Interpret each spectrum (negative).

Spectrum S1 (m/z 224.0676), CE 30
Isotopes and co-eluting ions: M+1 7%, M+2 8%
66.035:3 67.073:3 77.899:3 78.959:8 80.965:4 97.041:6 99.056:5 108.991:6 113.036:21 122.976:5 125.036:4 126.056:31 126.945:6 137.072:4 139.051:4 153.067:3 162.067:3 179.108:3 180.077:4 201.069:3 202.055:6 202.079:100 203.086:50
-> Tentative composition C9H10N3O4-. Much of the strong signal is not assigned to this ion. RT 0.9 min.

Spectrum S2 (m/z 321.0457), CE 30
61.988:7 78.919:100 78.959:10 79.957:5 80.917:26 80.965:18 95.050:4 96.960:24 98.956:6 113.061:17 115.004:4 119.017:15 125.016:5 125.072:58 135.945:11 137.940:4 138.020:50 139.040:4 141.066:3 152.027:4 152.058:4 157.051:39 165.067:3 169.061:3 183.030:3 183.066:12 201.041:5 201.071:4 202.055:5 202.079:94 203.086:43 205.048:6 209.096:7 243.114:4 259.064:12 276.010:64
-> Small ions: 157.051 C7H9O4-, 113.061 C6H9O2-. No formula scored well. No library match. The spectrum may be mixed. RT 0.9 min.

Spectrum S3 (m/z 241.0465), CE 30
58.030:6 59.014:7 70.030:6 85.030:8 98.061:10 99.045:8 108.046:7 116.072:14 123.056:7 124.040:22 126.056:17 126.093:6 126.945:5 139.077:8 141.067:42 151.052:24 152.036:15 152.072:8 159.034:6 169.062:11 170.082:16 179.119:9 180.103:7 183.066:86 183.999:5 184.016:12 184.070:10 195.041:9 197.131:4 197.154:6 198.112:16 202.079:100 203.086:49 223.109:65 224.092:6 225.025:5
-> Small ions: 169.062 C7H9N2O3-, 126.056 C6H8NO2-, 124.040 C6H6NO2-, 123.056 C6H7N2O-, 108.046 C6H6NO-, 99.045 C5H7O2-, 98.061 C5H8NO-, 85.030 C4H5O2-, 70.030 C3H4NO-, 59.014 C2H3O2-, 58.030 C2H4NO-. No formula scored well. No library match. The spectrum may be mixed. RT 0.9 min.

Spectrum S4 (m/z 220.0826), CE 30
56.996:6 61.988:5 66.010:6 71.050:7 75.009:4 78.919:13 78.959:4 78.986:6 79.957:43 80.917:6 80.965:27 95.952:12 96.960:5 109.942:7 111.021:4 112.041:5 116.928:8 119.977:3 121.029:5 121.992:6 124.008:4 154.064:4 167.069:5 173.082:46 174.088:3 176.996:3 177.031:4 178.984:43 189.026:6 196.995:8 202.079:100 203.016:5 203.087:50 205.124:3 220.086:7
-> Small ions: 173.082 C8H13O4-, 71.050 C4H7O-. No formula scored well. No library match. The spectrum may be mixed. RT 0.9 min.

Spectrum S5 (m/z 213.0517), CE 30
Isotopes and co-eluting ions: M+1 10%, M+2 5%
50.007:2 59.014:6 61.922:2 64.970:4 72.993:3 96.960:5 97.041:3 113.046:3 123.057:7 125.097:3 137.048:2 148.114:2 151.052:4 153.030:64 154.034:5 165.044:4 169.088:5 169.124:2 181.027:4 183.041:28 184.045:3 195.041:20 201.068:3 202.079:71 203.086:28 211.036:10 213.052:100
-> Composition C8H9N2O5-; not identified further. Estimated probability 0.93. RT 0.9 min.
Peak formulas, by exact mass: 213.052 precursor | 195.041 C8H7N2O4- (loss of H2O) | 183.041 C7H7N2O4- (loss of CH2O) | 153.030 C6H5N2O3- (loss of C2H4O2) | 151.052 C7H7N2O2- (loss of CH2O3) | 123.057 C6H7N2O- (loss of C2H2O4) | 72.993 C2HO3- | 59.014 C2H3O2-

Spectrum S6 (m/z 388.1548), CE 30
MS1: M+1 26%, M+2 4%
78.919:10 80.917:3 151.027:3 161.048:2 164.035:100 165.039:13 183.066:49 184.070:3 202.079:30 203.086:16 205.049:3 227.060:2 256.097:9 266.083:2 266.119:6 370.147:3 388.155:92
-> Formula candidates: C16H26N3O6S-, score 0.62; C24H22NO4-, score 0.38. The first would be C16H27N3O6S as [M-H]-. Assuming C16H26N3O6S-: assigned ions: 183.066 C9H11O4-, 164.035 C8H6NO3-. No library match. RT 0.9 min.

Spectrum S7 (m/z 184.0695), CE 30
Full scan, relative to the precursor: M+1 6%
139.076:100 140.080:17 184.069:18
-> Ion C9H11O4-, likely [M-H]- of C9H12O4; structure open. What was isolated is the M+1 isotope of that ion. Estimated probability 0.92. RT 0.9 min.

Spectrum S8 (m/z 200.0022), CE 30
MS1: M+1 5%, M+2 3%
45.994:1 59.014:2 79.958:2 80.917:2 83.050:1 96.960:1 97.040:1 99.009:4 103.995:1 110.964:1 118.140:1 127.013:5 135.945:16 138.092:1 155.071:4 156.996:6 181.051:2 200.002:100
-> Composition C7H6NO4S-; not identified further. A better scan would help confirm this. RT 0.8 min.

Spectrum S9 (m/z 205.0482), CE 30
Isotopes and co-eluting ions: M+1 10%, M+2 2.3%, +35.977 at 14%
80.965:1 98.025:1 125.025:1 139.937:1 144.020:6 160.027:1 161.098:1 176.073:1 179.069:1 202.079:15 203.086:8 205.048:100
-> Composition C9H10NaO4-; not identified further. This ion alone may not settle the call. RT 0.8 min.

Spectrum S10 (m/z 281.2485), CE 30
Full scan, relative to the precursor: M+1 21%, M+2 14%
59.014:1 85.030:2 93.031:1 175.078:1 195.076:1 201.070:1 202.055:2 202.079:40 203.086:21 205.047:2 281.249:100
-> Composition C18H33O2-; not identified further. RT 0.9 min.

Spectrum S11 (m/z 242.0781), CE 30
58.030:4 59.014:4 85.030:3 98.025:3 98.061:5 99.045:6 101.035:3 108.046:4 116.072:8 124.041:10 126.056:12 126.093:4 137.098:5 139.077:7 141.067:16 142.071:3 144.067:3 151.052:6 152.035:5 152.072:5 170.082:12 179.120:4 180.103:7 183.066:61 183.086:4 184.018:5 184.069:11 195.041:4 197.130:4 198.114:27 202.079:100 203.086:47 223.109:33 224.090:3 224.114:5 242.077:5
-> Tentative composition C9H12N3O5-. A better scan would help confirm this. Much of the strong signal is not assigned to this ion. RT 0.8 min.

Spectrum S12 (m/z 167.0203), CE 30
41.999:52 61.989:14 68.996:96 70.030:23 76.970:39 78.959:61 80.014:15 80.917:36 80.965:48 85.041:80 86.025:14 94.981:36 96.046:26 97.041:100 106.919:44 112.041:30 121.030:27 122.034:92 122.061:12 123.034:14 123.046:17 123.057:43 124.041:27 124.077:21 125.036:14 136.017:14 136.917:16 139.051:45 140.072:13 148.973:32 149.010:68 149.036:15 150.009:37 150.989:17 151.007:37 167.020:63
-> Neutral losses: H2O to 149.010. Small ions: 112.041 C5H6NO2-, 96.046 C5H6NO-. No formula scored well. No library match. The spectrum may be mixed. RT 0.9 min.

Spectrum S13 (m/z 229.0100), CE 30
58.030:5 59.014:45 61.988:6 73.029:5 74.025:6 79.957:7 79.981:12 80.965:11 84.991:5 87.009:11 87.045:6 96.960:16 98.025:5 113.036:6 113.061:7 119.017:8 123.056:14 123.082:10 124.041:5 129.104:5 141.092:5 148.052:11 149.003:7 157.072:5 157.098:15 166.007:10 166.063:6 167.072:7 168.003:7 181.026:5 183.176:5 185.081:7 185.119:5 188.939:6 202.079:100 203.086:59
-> Tentative composition C7H5N2O7-. This ion alone may not settle the call. Much of the strong signal is not assigned to this ion. RT 0.9 min.

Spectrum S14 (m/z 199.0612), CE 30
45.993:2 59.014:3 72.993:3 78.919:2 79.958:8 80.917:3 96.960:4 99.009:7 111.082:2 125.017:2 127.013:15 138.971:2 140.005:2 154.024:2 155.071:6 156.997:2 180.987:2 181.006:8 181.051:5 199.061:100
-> Composition C9H11O5-; not identified further. The spectrum may be mixed. RT 0.9 min.

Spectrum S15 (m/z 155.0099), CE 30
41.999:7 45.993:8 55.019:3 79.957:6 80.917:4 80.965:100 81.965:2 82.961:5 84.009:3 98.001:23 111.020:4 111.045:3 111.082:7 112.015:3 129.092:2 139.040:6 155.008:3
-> Composition C5H3N2O4-; not identified further. A better scan would help confirm this. Much of the strong signal is not assigned to this ion. The spectrum may be mixed. RT 0.9 min.

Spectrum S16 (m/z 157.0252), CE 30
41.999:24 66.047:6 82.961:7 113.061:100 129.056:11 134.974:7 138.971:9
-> Composition C5H5N2O4-; not identified further. RT 0.8 min.

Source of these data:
Acquired on: Thermo Orbitrap Exploris 120
Preparation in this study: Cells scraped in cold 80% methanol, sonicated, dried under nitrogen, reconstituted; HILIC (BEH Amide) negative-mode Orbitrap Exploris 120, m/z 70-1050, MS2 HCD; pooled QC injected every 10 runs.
Run type: pooled QC
Run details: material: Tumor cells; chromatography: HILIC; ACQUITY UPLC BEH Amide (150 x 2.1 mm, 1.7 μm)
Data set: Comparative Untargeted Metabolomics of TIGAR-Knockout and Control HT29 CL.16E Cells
